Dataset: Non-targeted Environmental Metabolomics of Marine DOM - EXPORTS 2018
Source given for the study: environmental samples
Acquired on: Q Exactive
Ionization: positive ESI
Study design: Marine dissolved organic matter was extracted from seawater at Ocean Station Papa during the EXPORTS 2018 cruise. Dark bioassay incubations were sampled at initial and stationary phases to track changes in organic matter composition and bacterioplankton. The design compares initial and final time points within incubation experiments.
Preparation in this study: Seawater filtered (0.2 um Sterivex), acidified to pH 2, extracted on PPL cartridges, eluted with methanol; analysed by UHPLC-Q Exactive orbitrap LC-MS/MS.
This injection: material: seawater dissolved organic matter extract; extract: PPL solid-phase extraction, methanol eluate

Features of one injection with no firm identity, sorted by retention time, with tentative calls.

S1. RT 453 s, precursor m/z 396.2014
25-100%	379.1740 361.2018 361.1644 [C20H25O6+ (loss of H2O + NH3)] 355.1511 347.1484 [C19H23O6+ (loss of CH7NO)] 343.1912 343.1536 [C20H23O5+ (loss of 2 H2O + NH3)] 333.1696 [C19H25O5+ (loss of CH5NO2)] 319.1544 [C18H23O5+ (loss of C2H7NO2)] 315.1592 [C19H23O4+ (loss of CH7NO3)] 301.1433 [C18H21O4+ (loss of C2H9NO3)] 97.0650 [C6H9O+]
5-25%	283.1328 [C18H19O3+] 99.0442 [C5H7O2+]
Assignment: Ion C20H30NO7+, likely [M+NH4]+ of C20H26O7; structure open. Confidence 0.96.

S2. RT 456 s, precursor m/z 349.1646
25-100%	349.1631 [C19H25O6+ precursor] 331.1907 331.1538 [C19H23O5+ (loss of H2O)] 285.1486 [C18H21O3+ (loss of CH2O2 + H2O)]
5-25%	313.1797 313.1433 [C19H21O4+ (loss of 2 H2O)] 303.1591 [C18H23O4+ (loss of CH2O2)] 289.1429 [C17H21O4+ (loss of C2H4O2)] 285.1848 271.1330 [C17H19O3+ (loss of C2H6O3)] 257.1535 [C17H21O2+ (loss of C2H4O4)] 243.1384 [C16H19O2+] 183.1164 [C14H15+] 157.1011 [C12H13+]
Assignment: Ion C19H25O6+, likely [M+H]+ of C19H24O6; structure open. Confidence 0.88.

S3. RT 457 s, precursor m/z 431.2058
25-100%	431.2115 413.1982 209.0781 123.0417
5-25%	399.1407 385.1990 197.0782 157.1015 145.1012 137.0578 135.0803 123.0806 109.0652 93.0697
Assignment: Fragments with one fitting formula: 157.1015 C12H13+, 145.1012 C11H13+, 135.0803 C9H11O+, 123.0806 C8H11O+, 109.0652 C7H9O+, 93.0697 C7H9+.

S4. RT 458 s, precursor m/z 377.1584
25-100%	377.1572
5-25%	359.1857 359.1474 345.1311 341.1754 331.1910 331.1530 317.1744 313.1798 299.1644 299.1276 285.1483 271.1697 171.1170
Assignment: Precursor loses H2O to 359.1474, CH4O to 345.1311, CH2O2 to 331.1530. Fragments with one fitting formula: 171.1170 C13H15+.

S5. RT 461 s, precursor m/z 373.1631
25-100%	373.1623 [C19H26NaO6+ precursor]
5-25%	355.1920 355.1531 327.1955
0-5%	341.1373 337.1803 309.1846 309.1496 267.1381 [C18H19O2+] 135.0803 [C9H11O+] 123.0805 [C8H11O+] 123.0420 [C5H8NaO2+] 121.1010 [C9H13+] 109.0647 [C7H9O+]
Assignment: Best ion formula, uncertain: C19H26NaO6+. Confidence 0.74.

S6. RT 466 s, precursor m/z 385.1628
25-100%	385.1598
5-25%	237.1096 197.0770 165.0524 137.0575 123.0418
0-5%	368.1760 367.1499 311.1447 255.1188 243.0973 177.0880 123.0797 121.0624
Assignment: Unassigned.

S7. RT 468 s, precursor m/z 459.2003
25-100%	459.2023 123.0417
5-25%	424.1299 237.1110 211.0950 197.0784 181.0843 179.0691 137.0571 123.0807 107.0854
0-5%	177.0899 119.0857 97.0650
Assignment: Fragments with one fitting formula: 123.0807 C8H11O+, 119.0857 C9H11+, 107.0854 C8H11+, 97.0650 C6H9O+.

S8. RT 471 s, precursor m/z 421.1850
25-100%	421.1854 [C22H29O8+ precursor]
5-25%	403.1733 385.2010 343.1517 241.1227 [C16H17O2+] 197.1322 [C15H17+] 171.1173 [C13H15+] 157.1011 [C12H13+] 135.0805 [C9H11O+] 123.0803 [C8H11O+] 121.1011 [C9H13+] 109.0647 [C7H9O+] 107.0854 [C8H11+] 97.0650 [C6H9O+]
Assignment: Best ion formula, uncertain: C22H29O8+. A better scan would help confirm this. Confidence 0.73.

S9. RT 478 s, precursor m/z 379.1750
25-100%	379.1751 [C20H27O7+ precursor]
5-25%	361.2015 361.1628 347.1483 [C19H23O6+ (loss of CH4O)] 344.1938 343.1922 343.1535 [C20H23O5+ (loss of 2 H2O)] 333.1700 [C19H25O5+ (loss of CH2O2)] 315.1595 [C19H23O4+ (loss of CH2O2 + H2O)] 301.1437 [C18H21O4+ (loss of C2H6O3)] 287.1640 [C18H23O3+ (loss of C2H4O4)] 269.1542 [C18H21O2+] 255.1385 [C17H19O2+] 241.1223 [C16H17O2+]
Assignment: Ion C20H27O7+, likely [M+H]+ of C20H26O7; structure open. Confidence 0.83.
Possible structures for C20H26O7 [M+H]+ (probability): COC(=O)CC1OC(=O)C=C2C3(C)CCCC(C)(C(C)=O)C3C(O)C3OC213: 12%; COC1C2OC(=O)C(C2C(C)C)C2C3OC3C3(CC(C(C)=O)C(=O)O3)C12C (in silico): 3%; other: 85%

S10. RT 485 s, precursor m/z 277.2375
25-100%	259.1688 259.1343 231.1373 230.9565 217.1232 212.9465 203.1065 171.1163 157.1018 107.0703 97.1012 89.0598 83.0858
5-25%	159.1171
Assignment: Ion C15H33O4+, likely [M+H]+ of C15H32O4; structure open.

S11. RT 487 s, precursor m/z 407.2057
25-100%	407.2046 [C22H31O7+ precursor] 389.1949
5-25%	390.1978 375.1808 [C21H27O6+ (loss of CH4O)] 375.1411 371.1847 [C22H27O5+ (loss of 2 H2O)] 361.2000 347.1845 343.1906 [C21H27O4+ (loss of CH2O2 + H2O)] 329.1747 [C20H25O4+ (loss of C2H6O3)] 315.1585 [C19H23O4+ (loss of C3H8O3)] 161.0961 [C11H13O+] 123.0806 [C8H11O+] 119.0857 [C9H11+]
Assignment: Ion C22H31O7+, likely [M+H]+ of C22H30O7; structure open. A better scan would help confirm this. Confidence 0.76.

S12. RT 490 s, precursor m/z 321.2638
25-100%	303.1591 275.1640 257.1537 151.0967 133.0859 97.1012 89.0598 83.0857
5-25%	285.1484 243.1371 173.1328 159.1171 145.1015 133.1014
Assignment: [M+H]+ of C17H36O5; a weak lead is 2-[2-[2-(2-nonoxyethoxy)ethoxy]ethoxy]ethanol, CCCCCCCCCOCCOCCOCCOCCO or something close to it.

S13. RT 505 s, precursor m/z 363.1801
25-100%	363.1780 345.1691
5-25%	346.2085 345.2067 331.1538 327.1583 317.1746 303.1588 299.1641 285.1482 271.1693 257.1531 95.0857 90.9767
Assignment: Precursor loses H2O to 345.1691, CH2O2 to 317.1746, C2H4O2 to 303.1588, CH2O2 + H2O to 299.1641. Fragments with one fitting formula: 95.0857 C7H11+.

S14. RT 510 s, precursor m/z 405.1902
25-100%	405.1913 [C22H29O7+ precursor]
5-25%	387.1798 [C22H27O6+ (loss of H2O)] 373.1633 369.2060 359.1848 [C21H27O5+ (loss of CH2O2)] 341.1742 [C21H25O4+ (loss of CH2O2 + H2O)] 327.1588 [C20H23O4+ (loss of C2H6O3)] 267.1380 [C18H19O2+] 173.0964 [C12H13O+] 123.0803 [C8H11O+] 109.1013 [C8H13+] 107.0854 [C8H11+] 97.0648 [C6H9O+] 95.0856 [C7H11+]
Assignment: Best ion formula, uncertain: C22H29O7+. Confidence 0.79.

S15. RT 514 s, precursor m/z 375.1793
25-100%	375.1783 [C21H27O6+ precursor]
5-25%	357.2056 357.1684 315.1606 313.1790 297.1476 269.1538 [C18H21O2+] 199.1119 [C14H15O+] 145.1012 [C11H13+] 123.0801 [C8H11O+] 123.0417 97.0648 [C6H9O+] 95.0858 [C7H11+] 93.0701 [C7H9+]
Assignment: Composition C21H27O6+; not identified further. A better scan would help confirm this. Confidence 0.94.

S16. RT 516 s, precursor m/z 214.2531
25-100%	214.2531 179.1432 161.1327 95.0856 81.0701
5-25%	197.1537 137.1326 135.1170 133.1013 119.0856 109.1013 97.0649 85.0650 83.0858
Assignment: Best ion formula, uncertain: C14H32N+.

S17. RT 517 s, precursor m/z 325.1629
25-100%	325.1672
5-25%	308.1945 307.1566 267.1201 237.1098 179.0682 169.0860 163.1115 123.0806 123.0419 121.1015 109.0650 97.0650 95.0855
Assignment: Fragments with one fitting formula: 169.0860 C9H13O3+, 163.1115 C11H15O+, 123.0806 C8H11O+, 121.1015 C9H13+, 109.0650 C7H9O+, 97.0650 C6H9O+, 95.0855 C7H11+.

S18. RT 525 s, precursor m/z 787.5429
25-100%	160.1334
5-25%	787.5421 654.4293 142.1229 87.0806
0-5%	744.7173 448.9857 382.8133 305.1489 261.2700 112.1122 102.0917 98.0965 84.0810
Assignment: Fragments with one fitting formula: 160.1334 C8H18NO2+, 142.1229 C8H16NO+, 87.0806 C5H11O+.

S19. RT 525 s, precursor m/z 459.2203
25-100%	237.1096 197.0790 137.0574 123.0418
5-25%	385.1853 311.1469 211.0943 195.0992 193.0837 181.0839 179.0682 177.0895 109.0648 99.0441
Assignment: Probably not a sample metabolite as such: magnesium adduct ion, MgC16H38N3O8Cl+. Confidence 0.57.

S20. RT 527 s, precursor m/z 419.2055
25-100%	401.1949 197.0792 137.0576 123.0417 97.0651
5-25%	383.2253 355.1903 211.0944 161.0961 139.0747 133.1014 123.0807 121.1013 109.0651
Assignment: Candidate ion formulas, none certain: C21H32NaO7+ (79% of fragment height). Precursor loses H2O to 401.1949, CH2O2 + H2O to 355.1903. Fragments with one fitting formula: 133.1014 C10H13+, 123.0807 C8H11O+, 121.1013 C9H13+, 109.0651 C7H9O+, 97.0651 C6H9O+.

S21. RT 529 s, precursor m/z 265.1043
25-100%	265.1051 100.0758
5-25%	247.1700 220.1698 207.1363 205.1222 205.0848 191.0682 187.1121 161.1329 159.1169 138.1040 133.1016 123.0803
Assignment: Best ion formula, uncertain: C12H18NaO5+. Possibly formed in the source.

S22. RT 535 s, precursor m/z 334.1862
25-100%	317.1750 299.1633 271.1693 123.0805 [C8H11O+] 115.0755 [C6H11O2+] 113.0597 [C6H9O2+] 109.0649 [C7H9O+] 101.0597 [C5H9O2+] 99.0442 [C5H7O2+] 97.0649 [C6H9O+] 95.0855 [C7H11+] 81.0703 [C6H9+]
5-25%	280.2360 111.0808 [C7H11O+]
Assignment: Best ion formula, uncertain: C15H28NO7+. Confidence 0.64.

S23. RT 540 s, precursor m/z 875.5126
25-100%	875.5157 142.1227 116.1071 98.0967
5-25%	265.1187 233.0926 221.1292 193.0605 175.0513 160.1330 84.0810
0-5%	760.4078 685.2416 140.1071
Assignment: Fragments with one fitting formula: 160.1330 C8H18NO2+, 142.1227 C8H16NO+, 116.1071 C6H14NO+, 98.0967 C6H12N+, 84.0810 C5H10N+.

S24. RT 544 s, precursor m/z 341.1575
25-100%	267.1206 [C12H20NaO5+ (loss of C3H6O2)] 237.1097 [C11H18NaO4+] 211.0940 [C9H16NaO4+] 209.0784 [C9H14NaO4+] 193.0842 [C9H14NaO3+] 181.0838 [C8H14NaO3+] 137.0575 [C6H10NaO2+] 123.0804 [C8H11O+] 123.0418 [C5H8NaO2+] 111.0801 [C7H11O+] 109.0649 [C7H9O+] 97.0648 [C6H9O+] 95.0854 [C7H11+]
5-25%	121.0629 [C6H10NaO+]
Assignment: Ion C15H26NaO7+, likely [M+Na]+ of C15H26O7; structure open. Confidence 0.75.

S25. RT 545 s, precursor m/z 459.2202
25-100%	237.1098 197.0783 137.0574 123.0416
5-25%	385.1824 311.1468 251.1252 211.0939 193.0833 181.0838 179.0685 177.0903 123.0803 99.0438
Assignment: Probably not a sample metabolite as such: magnesium adduct ion, MgC16H38N3O8Cl+. Confidence 0.57.

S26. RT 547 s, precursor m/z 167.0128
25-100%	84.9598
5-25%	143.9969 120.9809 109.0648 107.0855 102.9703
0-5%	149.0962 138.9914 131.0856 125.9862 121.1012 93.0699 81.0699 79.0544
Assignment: Reads as inorganic or metal-containing ion. Confidence 0.80.

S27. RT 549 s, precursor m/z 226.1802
25-100%	226.1803 [C13H24NO2+ precursor] 180.1747 [C12H22N+ (loss of CH2O2)] 162.0075 161.9695 91.0544 [C7H7+] 84.9598
5-25%	163.1483 [C12H19+ (loss of CH5NO2)] 143.9967 121.1014 [C9H13+] 117.9801 107.0856 [C8H11+] 95.0856 [C7H11+] 83.0857 [C6H11+] 81.0701 [C6H9+]
Assignment: Composition C13H24NO2+; not identified further. A better scan would help confirm this. Confidence 0.98.
Possible structures (probability): 13-amino-13-oxotridecanoic acid, NC(=O)CCCCCCCCCCCC(=O)O as [M+H-H2O]+ (in silico): 7%; 12-cyanododecanoic acid, N#CCCCCCCCCCCCC(=O)O as [M+H]+: 4%; other: 89%

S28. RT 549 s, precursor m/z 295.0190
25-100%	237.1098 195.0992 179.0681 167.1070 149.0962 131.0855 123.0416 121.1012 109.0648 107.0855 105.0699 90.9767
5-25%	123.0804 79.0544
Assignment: Fragments with one fitting formula: 79.0544 C6H7+.

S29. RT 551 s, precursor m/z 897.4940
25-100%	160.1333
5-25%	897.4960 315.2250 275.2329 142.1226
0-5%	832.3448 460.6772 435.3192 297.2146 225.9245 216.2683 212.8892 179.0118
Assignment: Fragments with one fitting formula: 160.1333 C8H18NO2+, 142.1226 C8H16NO+.
